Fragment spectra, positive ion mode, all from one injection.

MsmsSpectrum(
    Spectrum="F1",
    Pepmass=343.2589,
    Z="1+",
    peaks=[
    (85.028, 10, "C4H5O2+"),
    (162.112, 100, "C7H16NO3+ (C11H19NO lost)"),
    (182.154, 22, "C11H20NO+ (C7H15NO3 lost)"),
    (200.164, 5, "C11H22NO2+ (C7H13NO2 lost)"),
    (219.174, 6, "C15H23O+ (C3H12N2O3 lost)"),
    (284.185, 21, "C15H26NO4+ (C3H9N lost)"),
    (343.259, 8, "C18H35N2O4+ (precursor)")
]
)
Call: Ion formula probably C18H35N2O4+. RT 4.4 min.

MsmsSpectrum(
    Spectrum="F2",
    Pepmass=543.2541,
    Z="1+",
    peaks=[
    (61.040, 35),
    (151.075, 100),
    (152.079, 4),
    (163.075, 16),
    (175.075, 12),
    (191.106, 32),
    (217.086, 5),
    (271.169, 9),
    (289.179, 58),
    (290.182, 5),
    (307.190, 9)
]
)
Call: Candidate ion formulas, none certain: C25H39N2O11+ (score 0.49, explains 95%). RT 4.3 min.

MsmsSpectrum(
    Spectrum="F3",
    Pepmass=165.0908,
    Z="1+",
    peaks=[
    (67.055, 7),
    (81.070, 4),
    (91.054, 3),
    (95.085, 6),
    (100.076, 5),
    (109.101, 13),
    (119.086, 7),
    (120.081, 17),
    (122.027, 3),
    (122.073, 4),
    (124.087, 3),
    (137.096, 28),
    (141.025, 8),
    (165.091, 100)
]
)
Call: Neutral losses: CO to 137.096, CH2O2 to 119.086. Fragments with one fitting formula: 137.096 C9H13O+, 124.087 C6H10N3+, 120.081 C8H10N+, 119.086 C9H11+, 109.101 C8H13+, 95.085 C7H11+, 91.054 C7H7+, 81.070 C6H9+, 67.055 C5H7+. Possible markers: 120.081 (phenylalanine immonium). RT 4.4 min.

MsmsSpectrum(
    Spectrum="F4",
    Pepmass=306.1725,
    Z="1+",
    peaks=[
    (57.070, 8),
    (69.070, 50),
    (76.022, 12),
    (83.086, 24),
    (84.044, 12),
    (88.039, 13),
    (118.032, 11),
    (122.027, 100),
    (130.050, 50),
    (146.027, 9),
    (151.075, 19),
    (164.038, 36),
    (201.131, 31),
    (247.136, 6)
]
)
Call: Candidate ion formulas, none certain: C14H28NO4S+ (score 0.90, explains 100%). If right, neutral C14H27NO4S, [M+H]+. Under C14H28NO4S+: fragments: 247.136 C12H23O3S+, 201.131 C11H21OS+, 164.038 C5H10NO3S+, 151.075 C9H11O2+, 146.027 C5H8NO2S+, 130.050 C5H8NO3+, 122.027 C3H8NO2S+, 118.032 C4H8NOS+, 88.039 C3H6NO2+, 84.044 C4H6NO+, 83.086 C6H11+, 76.022 C2H6NS+, 69.070 C5H9+, 57.070 C4H9+. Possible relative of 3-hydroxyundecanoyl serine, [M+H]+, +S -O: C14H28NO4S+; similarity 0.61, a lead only. RT 4.3 min.

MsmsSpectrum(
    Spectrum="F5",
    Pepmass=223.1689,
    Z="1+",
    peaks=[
    (67.055, 45, "C5H7+ (C9H16O2 lost)"),
    (79.055, 36, "C6H7+ (C8H16O2 lost)"),
    (81.070, 51, "C6H9+ (C8H14O2 lost)"),
    (93.070, 100, "C7H9+ (C7H14O2 lost)"),
    (95.085, 64, "C7H11+ (C7H12O2 lost)"),
    (107.086, 65, "C8H11+ (C6H12O2 lost)"),
    (109.101, 48, "C8H13+ (C6H10O2 lost)"),
    (121.101, 70, "C9H13+ (C5H10O2 lost)"),
    (149.096, 39, "C10H13O+ (C4H10O lost)"),
    (163.003, 71),
    (163.148, 83, "C12H19+ (C2H4O2 lost)"),
    (181.072, 73),
    (187.148, 32, "C14H19+ (2 H2O lost)"),
    (205.159, 41, "C14H21O+ (H2O lost)")
]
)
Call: Ion formula probably C14H23O2+. RT 4.3 min.

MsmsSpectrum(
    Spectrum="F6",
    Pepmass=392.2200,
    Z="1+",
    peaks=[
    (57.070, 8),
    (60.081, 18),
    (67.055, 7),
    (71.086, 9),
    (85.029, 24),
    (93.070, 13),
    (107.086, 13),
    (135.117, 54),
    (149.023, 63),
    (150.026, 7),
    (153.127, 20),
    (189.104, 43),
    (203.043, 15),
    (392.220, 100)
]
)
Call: Fragments with one fitting formula: 153.127 C10H17O+, 135.117 C10H15+, 107.086 C8H11+, 93.070 C7H9+, 85.029 C4H5O2+, 71.086 C5H11+, 67.055 C5H7+, 60.081 C3H10N+, 57.070 C4H9+. Possible markers: 85.029 (the acylcarnitine marker). RT 4.4 min.

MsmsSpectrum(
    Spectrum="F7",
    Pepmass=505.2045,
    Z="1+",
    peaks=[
    (61.040, 10),
    (85.028, 9, "C4H5O2+"),
    (95.085, 6, "C7H11+"),
    (121.065, 8, "C8H9O+"),
    (205.013, 8),
    (233.008, 8),
    (233.154, 14, "C15H21O2+"),
    (245.105, 12),
    (269.117, 6, "C17H17O3+"),
    (277.216, 9, "C18H29O2+"),
    (287.127, 17, "C17H19O4+"),
    (329.172, 100, "C18H26NaO4+ (C6H8O6 lost)"),
    (330.175, 8),
    (505.204, 32, "C24H34NaO10+ (precursor)")
]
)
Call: Likely formula C24H34O10 ([M+Na]+, ion C24H34NaO10+). RT 4.3 min.

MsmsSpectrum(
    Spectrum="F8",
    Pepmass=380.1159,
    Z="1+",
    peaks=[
    (69.070, 25, "C5H9+"),
    (84.081, 15, "C5H10N+"),
    (86.096, 33, "C5H12N+"),
    (112.076, 100, "C6H10NO+"),
    (141.070, 15, "C11H9+"),
    (164.107, 9, "C10H14NO+"),
    (169.065, 57, "C12H9O+"),
    (173.060, 14, "C11H9O2+"),
    (187.075, 27, "C12H11O2+ (C6H11NO4S lost)"),
    (197.060, 22, "C13H9O2+ (C5H13NO4S lost)"),
    (197.081, 20, "C10H13O4+ (C8H9NO2S lost)"),
    (215.070, 98, "C13H11O3+ (C5H11NO3S lost)"),
    (300.159, 59, "C18H22NO3+ (SO3 lost)"),
    (380.116, 25, "C18H22NO6S+ (precursor)")
]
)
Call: Likely formula C18H21NO6S ([M+H]+, ion C18H22NO6S+). RT 4.3 min.
Structure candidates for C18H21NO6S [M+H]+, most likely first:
O=C(C=CC=CC=Cc1ccc(OS(=O)(=O)O)c(O)c1)N1CCCCC1 (in silico), p=0.05
O=C(C=CC=CC=Cc1ccc(O)c(OS(=O)(=O)O)c1)N1CCCCC1 (in silico), p=0.05
not listed, p=0.90

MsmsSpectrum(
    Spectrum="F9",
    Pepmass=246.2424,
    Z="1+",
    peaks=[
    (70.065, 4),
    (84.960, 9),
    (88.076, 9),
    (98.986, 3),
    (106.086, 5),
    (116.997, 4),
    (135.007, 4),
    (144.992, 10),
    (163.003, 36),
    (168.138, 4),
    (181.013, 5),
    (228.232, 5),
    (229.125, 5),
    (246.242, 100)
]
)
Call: Ion formula C14H32NO2+; adduct and structure open. RT 4.3 min.

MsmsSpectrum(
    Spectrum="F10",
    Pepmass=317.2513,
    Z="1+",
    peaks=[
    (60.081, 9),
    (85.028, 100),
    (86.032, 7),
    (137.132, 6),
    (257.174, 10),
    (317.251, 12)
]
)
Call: Ion formula C17H34NO4+; adduct and structure open. Likely class: Fatty Acyls. What was isolated is the M+1 isotope of that ion. RT 4.4 min.

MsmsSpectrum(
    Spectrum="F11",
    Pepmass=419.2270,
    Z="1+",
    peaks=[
    (67.055, 19, "C5H7+"),
    (81.070, 46, "C6H9+"),
    (83.086, 22, "C6H11+"),
    (95.085, 61, "C7H11+"),
    (97.101, 26, "C7H13+"),
    (109.101, 59, "C8H13+"),
    (123.117, 43, "C9H15+"),
    (133.101, 24, "C10H13+"),
    (147.117, 16, "C11H15+"),
    (179.179, 32, "C13H23+"),
    (189.164, 80, "C14H21+"),
    (197.190, 28, "C13H25O+"),
    (207.174, 100, "C14H23O+"),
    (225.185, 45, "C14H25O2+ (C6H10O7 lost)")
]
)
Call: Likely formula C20H34O9 ([M+H]+, ion C20H35O9+). RT 4.2 min.

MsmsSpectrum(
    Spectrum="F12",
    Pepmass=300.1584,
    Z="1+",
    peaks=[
    (69.070, 26, "C5H9+"),
    (84.081, 11, "C5H10N+"),
    (86.096, 27, "C5H12N+"),
    (112.076, 79, "C6H10NO+ (C12H12O2 lost)"),
    (130.050, 10, "C5H8NO3+ (C13H14 lost)"),
    (141.070, 19, "C11H9+ (C7H13NO3 lost)"),
    (149.060, 10, "C9H9O2+ (C9H13NO lost)"),
    (164.107, 8, "C10H14NO+ (C8H8O2 lost)"),
    (169.065, 64, "C12H9O+ (C6H13NO2 lost)"),
    (173.060, 12, "C11H9O2+ (C7H13NO lost)"),
    (187.075, 24, "C12H11O2+ (C6H11NO lost)"),
    (197.060, 23, "C13H9O2+ (C5H13NO lost)"),
    (215.070, 100, "C13H11O3+ (C5H11N lost)"),
    (300.159, 41, "C18H22NO3+ (precursor)")
]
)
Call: [M+H]+ of C18H21NO3; best candidate, uncertain: O=C(C=CC=CC=Cc1ccc(O)c(O)c1)N1CCCCC1. RT 4.3 min.
Structure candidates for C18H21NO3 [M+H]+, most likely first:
O=C(C=CC=CC=Cc1ccc(O)c(O)c1)N1CCCCC1, p=0.55
not listed, p=0.45

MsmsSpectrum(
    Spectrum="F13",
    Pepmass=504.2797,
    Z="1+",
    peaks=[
    (69.070, 13, "C5H9+"),
    (84.081, 11, "C5H10N+"),
    (85.028, 100, "C4H5O2+"),
    (112.076, 11, "C6H10NO+"),
    (128.071, 9, "C6H10NO2+"),
    (141.070, 10, "C11H9+"),
    (169.065, 30, "C12H9O+"),
    (199.075, 10, "C13H11O2+"),
    (201.055, 12, "C12H9O3+"),
    (203.034, 19, "C11H7O4+"),
    (227.070, 48, "C14H11O3+"),
    (243.066, 18),
    (328.154, 13),
    (504.280, 32, "C24H42NO10+ (precursor)")
]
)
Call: Ion formula probably C24H42NO10+. A better scan would help confirm this. RT 4.2 min.

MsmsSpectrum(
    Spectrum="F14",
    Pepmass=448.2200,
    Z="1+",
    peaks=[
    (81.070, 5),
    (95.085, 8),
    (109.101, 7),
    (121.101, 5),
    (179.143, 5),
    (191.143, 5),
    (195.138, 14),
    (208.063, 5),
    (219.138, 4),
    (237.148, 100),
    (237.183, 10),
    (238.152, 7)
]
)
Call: Fragments with one fitting formula: 109.101 C8H13+, 95.085 C7H11+. Candidate ion formulas, none certain: C24H31N3NaO4+ (score 0.09, explains 100%). RT 4.3 min.

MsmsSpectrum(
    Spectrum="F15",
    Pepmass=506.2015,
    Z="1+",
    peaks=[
    (85.028, 31, "C4H5O2+"),
    (86.096, 39),
    (112.076, 20),
    (147.044, 32, "C9H7O2+"),
    (154.123, 10, "C9H16NO+"),
    (166.123, 15, "C10H16NO+"),
    (169.065, 10, "C12H9O+"),
    (177.055, 26, "C10H9O3+"),
    (203.034, 47, "C11H7O4+"),
    (217.086, 25, "C13H13O3+"),
    (227.070, 18, "C14H11O3+"),
    (245.081, 15, "C14H13O4+"),
    (277.215, 13),
    (330.170, 100, "C19H24NO4+ (C6H8O6 lost)")
]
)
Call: Ion formula probably C25H32NO10+. This spectrum alone may not be enough to confirm it. RT 4.2 min.

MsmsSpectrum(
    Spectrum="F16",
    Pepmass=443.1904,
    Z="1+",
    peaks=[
    (59.050, 100, "C3H7O+"),
    (93.070, 42, "C7H9+"),
    (96.044, 28),
    (117.091, 30, "C6H13O2+"),
    (121.065, 35, "C8H9O+"),
    (121.101, 39, "C9H13+"),
    (133.101, 29, "C10H13+"),
    (163.148, 41, "C12H19+"),
    (175.148, 34, "C13H19+"),
    (209.117, 67, "C12H17O3+"),
    (231.137, 51, "C15H19O2+"),
    (233.191, 39),
    (249.149, 32, "C15H21O3+ (C6H10O7 lost)"),
    (267.158, 42, "C15H23O4+ (C6H8O6 lost)")
]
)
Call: Ion formula probably C21H31O10+. RT 4.2 min.

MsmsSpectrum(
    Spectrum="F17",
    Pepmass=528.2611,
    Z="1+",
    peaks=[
    (81.070, 14, "C6H9+"),
    (89.060, 17, "C4H9O2+"),
    (95.085, 17, "C7H11+"),
    (107.085, 15, "C8H11+"),
    (145.101, 20, "C11H13+"),
    (147.117, 17, "C11H15+"),
    (201.163, 14, "C15H21+"),
    (215.180, 26, "C16H23+"),
    (255.211, 16, "C19H27+"),
    (309.257, 100, "C23H33+"),
    (319.242, 18, "C24H31+"),
    (337.253, 36, "C24H33O+ (C2H9NO7S lost)"),
    (355.263, 75, "C24H35O2+ (C2H7NO6S lost)"),
    (430.295, 82, "C26H40NO4+ (H2O4S lost)")
]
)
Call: Likely formula C26H41NO8S ([M+H]+, ion C26H42NO8S+). RT 4.2 min.
Structure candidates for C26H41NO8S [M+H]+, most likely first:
CC(CCC(=O)NCC(=O)O)C1CCC2C3CCC4CC(OS(=O)(=O)O)CCC4(C)C3CC(=O)C12C (in silico), p=0.12
not listed, p=0.88

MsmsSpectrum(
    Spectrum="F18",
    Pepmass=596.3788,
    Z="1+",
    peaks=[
    (73.029, 5, "C3H5O2+"),
    (84.045, 17, "C4H6NO+"),
    (89.060, 10),
    (98.060, 7, "C5H8NO+"),
    (126.055, 73, "C6H8NO2+"),
    (127.059, 10),
    (138.055, 100, "C7H8NO2+"),
    (139.058, 8),
    (144.066, 18, "C6H10NO3+"),
    (161.132, 5, "C12H17+"),
    (168.066, 35, "C8H10NO3+"),
    (186.076, 39, "C8H12NO4+"),
    (204.087, 96, "C8H14NO5+"),
    (205.090, 15)
]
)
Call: Tentatively CC(=O)NC1C(OC2CC3C4CCC(C(C)CCC(=O)O)C4(C)CCC3C3(C)CCC(O)CC23)OC(CO)C(O)C1O or a related isomer (C32H53NO9, [M+H]+). RT 4.4 min.
Structure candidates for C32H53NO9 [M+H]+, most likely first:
CC(=O)NC1C(OC2CC3C4CCC(C(C)CCC(=O)O)C4(C)CCC3C3(C)CCC(O)CC23)OC(CO)C(O)C1O, p=0.11
CC(=O)NC1C(OC2CCC3(C)C(C2)CC(O)C2C3CCC3(C)C(C(C)CCC(=O)O)CCC23)OC(CO)C(O)C1O, p=0.08
CC(=O)NC1C(OC2CC3CC(O)CCC3(C)C3CCC4(C)C(C(C)CCC(=O)O)CCC4C23)OC(CO)C(O)C1O, p=0.05
CC(=O)NC1C(OC2CCC3(C)C(CCC4C3CC(O)C3(C)C(C(C)CCC(=O)O)CCC43)C2)OC(CO)C(O)C1O, p=0.05
CC(=O)NC1C(OC2CCC3(C)C(C2)C(O)CC2C4CCC(C(C)CCC(=O)O)C4(C)CCC23)OC(CO)C(O)C1O, p=0.04
not listed, p=0.67

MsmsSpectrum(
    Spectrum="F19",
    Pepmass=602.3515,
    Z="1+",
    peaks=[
    (73.029, 13, "C3H5O2+"),
    (87.044, 13, "C4H7O2+"),
    (89.060, 32, "C4H9O2+"),
    (103.039, 32, "C4H7O3+"),
    (133.086, 18, "C6H13O3+"),
    (147.117, 8, "C11H15+"),
    (159.117, 15, "C12H15+"),
    (161.133, 10, "C12H17+"),
    (177.112, 8, "C8H17O4+"),
    (337.251, 13),
    (355.263, 100),
    (356.266, 12),
    (373.273, 72, "C24H37O3+"),
    (374.278, 8)
]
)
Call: Ion formula C30H52NO11+; adduct and structure open. Likely class: Steroids and steroid derivatives. RT 4.3 min.

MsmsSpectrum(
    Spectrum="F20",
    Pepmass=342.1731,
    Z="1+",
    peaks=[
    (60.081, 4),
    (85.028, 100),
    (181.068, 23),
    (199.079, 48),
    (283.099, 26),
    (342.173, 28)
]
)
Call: Neutral losses: C3H9N to 283.099. Candidate ion formulas, none certain: C17H28NO4S+ (score 0.88, explains 87%). If right, neutral C17H27NO4S, [M+H]+. Under C17H28NO4S+: fragments: 283.099 C14H19O4S+, 199.079 C10H15O2S+, 181.068 C10H13OS+, 85.028 C4H5O2+, 60.081 C3H10N+. RT 4.3 min.

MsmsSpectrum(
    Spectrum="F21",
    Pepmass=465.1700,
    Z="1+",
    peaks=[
    (61.040, 28),
    (76.039, 29),
    (81.070, 13, "C6H9+"),
    (95.086, 16, "C7H11+"),
    (123.117, 15, "C9H15+"),
    (133.101, 15, "C10H13+"),
    (157.101, 13, "C12H13+"),
    (211.133, 16, "C12H19O3+"),
    (289.140, 100, "C15H22NaO4+ (C6H8O6 lost)"),
    (290.209, 20),
    (317.226, 22),
    (335.236, 34),
    (336.240, 19),
    (353.246, 14)
]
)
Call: Ion formula probably C21H30NaO10+. A better scan would help confirm this. RT 4.3 min.

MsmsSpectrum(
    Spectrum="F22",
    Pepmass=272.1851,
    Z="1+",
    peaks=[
    (62.060, 47, "C2H8NO+"),
    (81.070, 14, "C6H9+ (C8H17NO4 lost)"),
    (95.085, 10, "C7H11+ (C7H15NO4 lost)"),
    (105.070, 8, "C8H9+ (C6H17NO4 lost)"),
    (133.101, 26, "C10H13+ (C4H13NO4 lost)"),
    (147.117, 25, "C11H15+ (C3H11NO4 lost)"),
    (151.112, 13, "C10H15O+ (C4H11NO3 lost)"),
    (165.128, 10, "C11H17O+ (C3H9NO3 lost)"),
    (175.112, 10, "C12H15O+ (C2H11NO3 lost)"),
    (193.122, 32, "C12H17O2+ (C2H9NO2 lost)"),
    (208.170, 12, "C13H22NO+ (CH2O2 + H2O lost)"),
    (236.164, 100, "C14H22NO2+ (2 H2O lost)"),
    (254.175, 50, "C14H24NO3+ (H2O lost)"),
    (272.186, 11, "C14H26NO4+ (precursor)")
]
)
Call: A weak lead: NAE 12:2;O2, C14H25NO4, [M+H]+. RT 4.3 min.

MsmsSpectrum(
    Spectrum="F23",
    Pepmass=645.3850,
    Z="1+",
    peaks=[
    (81.070, 13, "C6H9+"),
    (83.049, 14, "C5H7O+"),
    (107.085, 13, "C8H11+"),
    (131.070, 12, "C6H11O3+"),
    (135.117, 13, "C10H15+"),
    (145.101, 13, "C11H13+"),
    (159.102, 23, "C8H15O3+"),
    (253.195, 55, "C19H25+"),
    (281.225, 22, "C21H29+"),
    (379.300, 25),
    (397.310, 69),
    (415.320, 100, "C27H43O3+"),
    (416.324, 13),
    (433.332, 27, "C27H45O4+")
]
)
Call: Ion formula probably C33H57O12+. RT 4.2 min.

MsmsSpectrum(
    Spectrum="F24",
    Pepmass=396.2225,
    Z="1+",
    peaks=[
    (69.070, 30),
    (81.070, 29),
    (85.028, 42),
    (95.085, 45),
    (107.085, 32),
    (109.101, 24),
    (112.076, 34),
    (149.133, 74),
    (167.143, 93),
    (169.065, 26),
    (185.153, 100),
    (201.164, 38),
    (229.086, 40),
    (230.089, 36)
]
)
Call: Candidate ion formulas, none certain: C17H34NO9+ (score 0.65, explains 90%). Under C17H34NO9+: fragments: 201.164 C15H21+, 185.153 C11H21O2+, 169.065 C12H9O+, 167.143 C11H19O+, 149.133 C11H17+, 109.101 C8H13+, 107.085 C8H11+, 95.085 C7H11+, 85.028 C4H5O2+, 81.070 C6H9+, 69.070 C5H9+. RT 4.3 min.

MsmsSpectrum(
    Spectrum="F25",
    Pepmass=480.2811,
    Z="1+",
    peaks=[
    (69.070, 33, "C5H9+"),
    (81.070, 55, "C6H9+"),
    (95.085, 44, "C7H11+"),
    (109.101, 40, "C8H13+"),
    (121.101, 43, "C9H13+"),
    (123.117, 37, "C9H15+"),
    (135.117, 40, "C10H15+"),
    (189.164, 47, "C14H21+"),
    (205.195, 42, "C15H25+"),
    (207.174, 57, "C14H23O+"),
    (225.185, 35, "C14H25O2+"),
    (233.190, 46, "C16H25O+"),
    (251.200, 100, "C16H27O2+"),
    (269.211, 48, "C16H29O3+")
]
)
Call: Ion formula probably C22H42NO10+. A better scan would help confirm this. RT 4.4 min.

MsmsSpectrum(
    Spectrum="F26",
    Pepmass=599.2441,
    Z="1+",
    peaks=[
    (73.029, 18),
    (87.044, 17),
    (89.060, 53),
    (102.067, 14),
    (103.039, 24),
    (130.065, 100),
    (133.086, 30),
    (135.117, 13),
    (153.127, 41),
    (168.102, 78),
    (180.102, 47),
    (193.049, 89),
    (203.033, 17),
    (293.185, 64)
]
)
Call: Fragments with one fitting formula: 153.127 C10H17O+, 135.117 C10H15+, 133.086 C6H13O3+, 130.065 C9H8N+, 103.039 C4H7O3+, 89.060 C4H9O2+, 87.044 C4H7O2+, 73.029 C3H5O2+. Possible markers: 133.086 (polyethylene glycol unit), 130.065 (indole methylene), 89.060 (polyethylene glycol unit). Candidate ion formulas, none certain: C27H39N2O13+ (score 0.28, explains 87%). RT 4.3 min.

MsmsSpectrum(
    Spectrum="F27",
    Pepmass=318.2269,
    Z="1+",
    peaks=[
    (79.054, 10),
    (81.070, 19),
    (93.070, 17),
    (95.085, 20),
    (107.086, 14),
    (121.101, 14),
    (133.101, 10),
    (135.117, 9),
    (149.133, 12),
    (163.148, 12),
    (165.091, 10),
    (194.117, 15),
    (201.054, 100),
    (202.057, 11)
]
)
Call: Ion formula C16H32NO5+; adduct and structure open. A better scan would help confirm this. Much of the strong signal is not assigned to this ion. RT 4.2 min.

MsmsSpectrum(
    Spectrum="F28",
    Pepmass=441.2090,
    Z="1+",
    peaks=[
    (69.070, 7, "C5H9+"),
    (70.066, 6),
    (112.076, 27),
    (114.066, 4),
    (164.107, 5),
    (189.104, 4),
    (215.071, 11, "C13H11O3+"),
    (265.177, 100, "C14H26NaO3+ (C6H8O6 lost)"),
    (266.181, 4),
    (300.159, 12),
    (380.117, 9),
    (381.121, 4),
    (441.210, 8, "C20H34NaO9+ (precursor)")
]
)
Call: Likely formula C20H34O9 ([M+Na]+, ion C20H34NaO9+). A better scan would help confirm this. RT 4.4 min.

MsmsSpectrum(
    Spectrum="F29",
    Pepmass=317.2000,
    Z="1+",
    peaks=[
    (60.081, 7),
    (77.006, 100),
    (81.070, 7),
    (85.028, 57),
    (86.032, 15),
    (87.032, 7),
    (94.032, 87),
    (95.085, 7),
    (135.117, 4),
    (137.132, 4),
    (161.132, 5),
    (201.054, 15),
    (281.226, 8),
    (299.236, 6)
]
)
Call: Fragments with one fitting formula: 161.132 C12H17+, 95.085 C7H11+, 85.028 C4H5O2+, 81.070 C6H9+, 60.081 C3H10N+. Possible markers: 85.028 (the acylcarnitine marker). Candidate ion formulas, none certain: C14H29N4O2S+ (score 0.21, explains 71%). RT 4.3 min.

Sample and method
Sample origin: Homo sapiens
Instrument: Q Exactive
Preparation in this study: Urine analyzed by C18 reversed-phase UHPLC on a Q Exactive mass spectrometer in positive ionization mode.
Method: C18 RP-UHPLC positive mode, Q Exactive
Material: urine
Clinical group: healthy
Study: SEED Grants - - Urine
Accession: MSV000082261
